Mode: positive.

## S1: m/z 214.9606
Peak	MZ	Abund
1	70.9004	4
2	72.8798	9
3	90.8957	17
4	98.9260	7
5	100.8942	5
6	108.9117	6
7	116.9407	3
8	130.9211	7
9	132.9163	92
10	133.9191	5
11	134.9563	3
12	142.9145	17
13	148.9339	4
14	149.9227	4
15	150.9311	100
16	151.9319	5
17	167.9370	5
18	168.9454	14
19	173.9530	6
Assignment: Likely inorganic or metal-containing ion. tR 1.9 min.

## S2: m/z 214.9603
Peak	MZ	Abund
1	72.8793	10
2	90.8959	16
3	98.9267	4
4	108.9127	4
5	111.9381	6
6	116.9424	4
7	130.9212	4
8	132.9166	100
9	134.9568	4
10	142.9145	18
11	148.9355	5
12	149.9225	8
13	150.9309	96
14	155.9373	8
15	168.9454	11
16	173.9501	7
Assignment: Likely inorganic or metal-containing ion. tR 1.8 min.

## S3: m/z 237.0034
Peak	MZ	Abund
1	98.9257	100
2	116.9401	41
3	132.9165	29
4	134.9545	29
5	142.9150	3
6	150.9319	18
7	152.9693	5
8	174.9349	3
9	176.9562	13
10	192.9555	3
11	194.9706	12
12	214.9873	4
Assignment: Likely inorganic or metal-containing ion. tR 1.7 min.

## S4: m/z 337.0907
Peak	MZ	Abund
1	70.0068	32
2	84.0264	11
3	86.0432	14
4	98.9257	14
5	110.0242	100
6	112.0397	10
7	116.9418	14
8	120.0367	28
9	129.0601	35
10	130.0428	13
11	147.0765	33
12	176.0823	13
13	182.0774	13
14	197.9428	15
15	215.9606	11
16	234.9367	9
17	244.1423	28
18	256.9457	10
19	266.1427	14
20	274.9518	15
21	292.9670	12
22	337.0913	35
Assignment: No confident match or formula. tR 3.1 min.

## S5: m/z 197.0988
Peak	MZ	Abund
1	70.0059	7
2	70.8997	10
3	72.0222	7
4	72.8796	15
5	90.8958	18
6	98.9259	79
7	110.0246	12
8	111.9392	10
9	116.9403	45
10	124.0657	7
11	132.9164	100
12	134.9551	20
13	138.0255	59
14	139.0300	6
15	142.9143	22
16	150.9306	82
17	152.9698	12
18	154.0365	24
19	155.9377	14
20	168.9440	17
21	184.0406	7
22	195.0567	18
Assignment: Precursor loses C3H9N to 138.0255. tR 2.0 min.

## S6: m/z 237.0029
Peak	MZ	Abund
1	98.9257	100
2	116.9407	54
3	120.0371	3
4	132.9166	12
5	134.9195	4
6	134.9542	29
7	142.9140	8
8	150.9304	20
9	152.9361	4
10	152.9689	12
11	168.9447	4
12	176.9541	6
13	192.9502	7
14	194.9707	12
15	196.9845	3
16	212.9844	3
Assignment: Likely inorganic or metal-containing ion. tR 1.7 min.

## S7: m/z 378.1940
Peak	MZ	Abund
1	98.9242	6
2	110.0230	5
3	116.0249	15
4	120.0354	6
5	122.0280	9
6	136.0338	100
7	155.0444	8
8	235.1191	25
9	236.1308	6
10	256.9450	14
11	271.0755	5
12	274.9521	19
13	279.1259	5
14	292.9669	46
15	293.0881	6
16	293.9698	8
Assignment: Unassigned. tR 1.7 min.

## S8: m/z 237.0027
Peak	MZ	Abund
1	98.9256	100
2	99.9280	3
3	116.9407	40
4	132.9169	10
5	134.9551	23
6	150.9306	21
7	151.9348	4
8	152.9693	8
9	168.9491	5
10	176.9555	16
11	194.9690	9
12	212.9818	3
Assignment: Likely inorganic or metal-containing ion. tR 1.7 min.

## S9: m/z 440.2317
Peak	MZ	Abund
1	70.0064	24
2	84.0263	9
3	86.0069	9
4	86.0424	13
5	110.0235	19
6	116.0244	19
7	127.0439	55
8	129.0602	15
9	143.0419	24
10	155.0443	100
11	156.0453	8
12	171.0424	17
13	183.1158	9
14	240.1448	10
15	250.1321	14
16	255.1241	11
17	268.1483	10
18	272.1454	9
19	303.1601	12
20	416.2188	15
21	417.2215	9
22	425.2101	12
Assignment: No annotation. tR 2.3 min.

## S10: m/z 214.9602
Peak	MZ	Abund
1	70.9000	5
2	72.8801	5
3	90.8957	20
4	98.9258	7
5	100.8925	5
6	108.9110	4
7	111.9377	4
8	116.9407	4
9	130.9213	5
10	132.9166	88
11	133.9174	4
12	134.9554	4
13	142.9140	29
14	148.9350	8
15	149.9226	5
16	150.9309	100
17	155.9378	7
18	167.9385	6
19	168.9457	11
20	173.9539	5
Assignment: Likely inorganic or metal-containing ion. tR 1.9 min.

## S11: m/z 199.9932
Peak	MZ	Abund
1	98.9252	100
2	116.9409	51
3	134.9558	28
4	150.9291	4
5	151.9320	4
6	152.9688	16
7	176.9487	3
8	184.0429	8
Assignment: Likely inorganic or metal-containing ion. This scan alone may not settle the call. tR 1.6 min.

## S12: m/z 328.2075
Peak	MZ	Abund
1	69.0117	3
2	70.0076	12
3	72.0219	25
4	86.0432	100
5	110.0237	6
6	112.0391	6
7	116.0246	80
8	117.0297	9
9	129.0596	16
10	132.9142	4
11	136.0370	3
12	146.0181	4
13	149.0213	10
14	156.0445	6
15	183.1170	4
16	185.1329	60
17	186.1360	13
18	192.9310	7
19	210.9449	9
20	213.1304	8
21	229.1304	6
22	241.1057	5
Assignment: Unknown. tR 2.4 min.

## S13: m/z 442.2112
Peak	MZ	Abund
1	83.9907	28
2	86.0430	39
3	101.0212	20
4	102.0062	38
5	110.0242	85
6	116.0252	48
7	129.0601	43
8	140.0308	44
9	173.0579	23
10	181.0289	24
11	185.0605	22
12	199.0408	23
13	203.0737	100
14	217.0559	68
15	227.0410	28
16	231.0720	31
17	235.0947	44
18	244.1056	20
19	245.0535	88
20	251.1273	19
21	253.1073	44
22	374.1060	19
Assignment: No confident match or formula. tR 2.7 min.

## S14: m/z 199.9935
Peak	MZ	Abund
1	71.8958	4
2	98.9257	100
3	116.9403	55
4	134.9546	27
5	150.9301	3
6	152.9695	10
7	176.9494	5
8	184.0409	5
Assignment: Likely inorganic or metal-containing ion. This scan alone may not settle the call. tR 1.6 min.

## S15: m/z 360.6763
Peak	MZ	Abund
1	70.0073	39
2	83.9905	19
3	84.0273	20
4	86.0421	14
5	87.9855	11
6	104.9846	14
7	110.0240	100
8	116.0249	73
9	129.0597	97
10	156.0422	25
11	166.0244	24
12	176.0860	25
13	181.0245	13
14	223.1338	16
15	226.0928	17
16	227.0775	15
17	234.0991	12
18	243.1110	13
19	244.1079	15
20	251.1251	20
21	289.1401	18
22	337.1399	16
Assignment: Not annotated. tR 2.2 min.

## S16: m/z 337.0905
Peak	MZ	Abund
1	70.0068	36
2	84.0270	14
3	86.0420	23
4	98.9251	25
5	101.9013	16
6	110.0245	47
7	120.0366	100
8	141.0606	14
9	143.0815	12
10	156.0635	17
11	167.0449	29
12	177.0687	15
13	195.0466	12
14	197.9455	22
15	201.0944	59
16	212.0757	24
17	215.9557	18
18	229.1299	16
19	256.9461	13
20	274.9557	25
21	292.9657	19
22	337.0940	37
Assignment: No annotation. tR 2.9 min.

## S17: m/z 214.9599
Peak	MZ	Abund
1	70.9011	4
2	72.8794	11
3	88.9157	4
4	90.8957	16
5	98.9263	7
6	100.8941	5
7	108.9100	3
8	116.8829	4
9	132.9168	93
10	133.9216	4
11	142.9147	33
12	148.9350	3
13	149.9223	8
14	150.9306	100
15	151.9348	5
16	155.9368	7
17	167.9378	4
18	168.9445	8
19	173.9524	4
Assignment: Likely inorganic or metal-containing ion. tR 1.8 min.

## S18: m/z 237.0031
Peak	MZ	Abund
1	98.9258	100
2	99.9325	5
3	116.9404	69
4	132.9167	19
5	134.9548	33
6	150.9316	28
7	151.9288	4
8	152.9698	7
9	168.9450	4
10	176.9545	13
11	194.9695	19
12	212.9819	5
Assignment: Likely inorganic or metal-containing ion. tR 1.6 min.

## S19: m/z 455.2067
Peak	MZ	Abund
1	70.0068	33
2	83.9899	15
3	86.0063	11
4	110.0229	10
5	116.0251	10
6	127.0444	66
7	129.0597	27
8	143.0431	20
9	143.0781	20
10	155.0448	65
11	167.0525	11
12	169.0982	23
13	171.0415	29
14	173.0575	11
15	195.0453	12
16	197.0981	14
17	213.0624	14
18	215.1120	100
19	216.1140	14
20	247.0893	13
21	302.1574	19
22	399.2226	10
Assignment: Not annotated. tR 2.4 min.

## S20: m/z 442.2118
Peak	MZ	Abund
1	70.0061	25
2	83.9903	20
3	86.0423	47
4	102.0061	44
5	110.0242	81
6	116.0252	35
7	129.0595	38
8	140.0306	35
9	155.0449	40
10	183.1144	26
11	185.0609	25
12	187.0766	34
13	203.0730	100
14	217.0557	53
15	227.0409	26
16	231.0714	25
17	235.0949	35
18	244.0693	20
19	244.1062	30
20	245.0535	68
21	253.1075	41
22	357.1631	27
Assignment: No annotation. tR 2.6 min.

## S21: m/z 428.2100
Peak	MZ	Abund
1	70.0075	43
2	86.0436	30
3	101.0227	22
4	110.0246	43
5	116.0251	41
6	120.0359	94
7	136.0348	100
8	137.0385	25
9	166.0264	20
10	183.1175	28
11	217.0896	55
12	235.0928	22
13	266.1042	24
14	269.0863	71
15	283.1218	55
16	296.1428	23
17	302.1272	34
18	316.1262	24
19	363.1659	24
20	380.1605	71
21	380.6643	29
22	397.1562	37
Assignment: Unknown. tR 2.7 min.

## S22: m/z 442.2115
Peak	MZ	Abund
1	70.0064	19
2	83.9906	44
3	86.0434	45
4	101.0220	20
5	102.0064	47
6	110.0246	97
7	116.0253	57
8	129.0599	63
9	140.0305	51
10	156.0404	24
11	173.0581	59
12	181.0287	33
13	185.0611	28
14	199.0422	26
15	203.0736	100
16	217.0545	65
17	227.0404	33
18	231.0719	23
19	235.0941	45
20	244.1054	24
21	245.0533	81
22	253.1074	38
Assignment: No confident match or formula. tR 2.7 min.

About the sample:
Species: Bacteroides thetaiotaomicron
Instrument: impact HD
Medium: diluted BHI
Strain: VPI-5482
Time: 48 h
Extract: 50% methanol-water
Treatment: chemical mixture
Setting: anaerobic
Project: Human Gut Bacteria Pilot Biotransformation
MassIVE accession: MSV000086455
